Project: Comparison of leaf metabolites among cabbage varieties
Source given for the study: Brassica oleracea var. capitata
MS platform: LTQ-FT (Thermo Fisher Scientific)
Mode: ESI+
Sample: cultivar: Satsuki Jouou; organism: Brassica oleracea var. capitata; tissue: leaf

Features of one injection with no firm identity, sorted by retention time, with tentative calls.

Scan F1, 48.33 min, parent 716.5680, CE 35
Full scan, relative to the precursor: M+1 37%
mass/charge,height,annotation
536.6257,0.084,
553.9095,0.047,
554.5156,1.000,C34H68NO4+
573.4031,0.021,
575.0489,0.061,
575.6946,0.059,
603.5942,0.016,
604.3349,0.015,
658.4605,0.020,
698.5647,0.026,
Annotation: Tentative composition C40H78NO9+.

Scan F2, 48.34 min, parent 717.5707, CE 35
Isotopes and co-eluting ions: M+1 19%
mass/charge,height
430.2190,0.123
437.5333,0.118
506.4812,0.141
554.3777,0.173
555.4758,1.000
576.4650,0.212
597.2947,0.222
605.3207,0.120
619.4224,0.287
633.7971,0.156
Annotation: Tentative composition C40H78NO9+. The selected precursor is its M+1 isotope peak.

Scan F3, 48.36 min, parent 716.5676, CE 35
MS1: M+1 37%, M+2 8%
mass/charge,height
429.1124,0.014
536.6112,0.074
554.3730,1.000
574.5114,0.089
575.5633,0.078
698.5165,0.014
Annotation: Tentative composition C40H78NO9+. This scan alone may not settle the call. Much of the strong signal is not assigned to this ion.

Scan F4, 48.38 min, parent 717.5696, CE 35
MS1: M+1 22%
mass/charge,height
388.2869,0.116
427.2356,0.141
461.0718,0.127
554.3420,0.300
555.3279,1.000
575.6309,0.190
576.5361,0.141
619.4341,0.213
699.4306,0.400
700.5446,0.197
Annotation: Tentative composition C40H78NO9+. The selected precursor is its M+1 isotope peak.

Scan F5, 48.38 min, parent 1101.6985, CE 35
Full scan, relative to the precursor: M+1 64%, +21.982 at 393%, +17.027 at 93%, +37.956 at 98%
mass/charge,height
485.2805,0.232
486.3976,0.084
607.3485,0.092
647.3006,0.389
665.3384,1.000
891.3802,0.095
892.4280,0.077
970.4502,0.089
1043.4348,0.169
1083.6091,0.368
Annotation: [M+H]+ of C60H92N8O11; a weak lead is Aureobasidin A, CCC(C)C1NC(=O)C2CCCN2C(=O)C(Cc2ccccc2)N(C)C(=O)C(Cc2ccccc2)NC(=O)C(C(C)C)N(C)C(=O)C(C(C)CC)OC(=O)C(C(C)(C)O)N(C)C(=O)C(CC(C)C)NC(=O)C(C(C)C)N(C)C1=O or something close to it. This scan alone may not settle the call.
Possible structures for C60H92N8O11 [M+H]+ (probability): Aureobasidin A, CCC(C)C1NC(=O)C2CCCN2C(=O)C(Cc2ccccc2)N(C)C(=O)C(Cc2ccccc2)NC(=O)C(C(C)C)N(C)C(=O)C(C(C)CC)OC(=O)C(C(C)(C)O)N(C)C(=O)C(CC(C)C)NC(=O)C(C(C)C)N(C)C1=O, p=0.52; CCC(C)C1OC(=O)C(C(C)(C)O)N(C)C(=O)C(CC(C)C)NC(=O)C(C(C)C)N(C)C(=O)C(CC(C)C)NC(=O)C2CCCN2C(=O)C(Cc2ccccc2)N(C)C(=O)C(Cc2ccccc2)NC(=O)C(C(C)C)N(C)C1=O, p=0.09; CCC(C)C1NC(=O)C2CCCN2C(=O)C(Cc2ccccc2)N(C)C(=O)C(Cc2ccccc2)NC(=O)C(C(C)C)N(C)C(=O)C(C(C)CC)OC(=O)C(C(O)CC)N(C)C(=O)C(CC(C)C)NC(=O)C(C(C)C)N(C)C1=O, p=0.05; CCC(C)C1N=C(O)C2CCCN2C(=O)C(C(O)c2ccccc2)N(C)C(=O)C(Cc2ccccc2)N=C(O)C(C(C)C)N(C)C(=O)C(C(C)CC)OC(=O)C(C(C)C)N(C)C(=O)C(CC(C)C)N=C(O)C(C(C)C)N(C)C1=O, p=0.04; something else, p=0.30

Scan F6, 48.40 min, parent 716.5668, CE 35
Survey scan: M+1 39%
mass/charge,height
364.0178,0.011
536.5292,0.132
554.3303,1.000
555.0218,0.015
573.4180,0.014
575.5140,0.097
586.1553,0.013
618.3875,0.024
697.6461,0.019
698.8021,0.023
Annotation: Tentative composition C40H78NO9+. This scan alone may not settle the call. Much of the strong signal is not assigned to this ion.

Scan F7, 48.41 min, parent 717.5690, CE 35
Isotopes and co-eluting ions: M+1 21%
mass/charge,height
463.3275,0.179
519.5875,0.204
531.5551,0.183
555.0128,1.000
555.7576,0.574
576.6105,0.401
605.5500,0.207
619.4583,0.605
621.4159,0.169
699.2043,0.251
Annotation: Tentative composition C40H78NO9+. The selected precursor is its M+1 isotope peak.

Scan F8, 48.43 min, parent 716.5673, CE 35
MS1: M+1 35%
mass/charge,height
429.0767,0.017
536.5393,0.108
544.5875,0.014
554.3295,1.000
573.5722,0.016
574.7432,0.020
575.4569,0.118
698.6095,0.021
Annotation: Tentative composition C40H78NO9+. This scan alone may not settle the call. Much of the strong signal is not assigned to this ion.
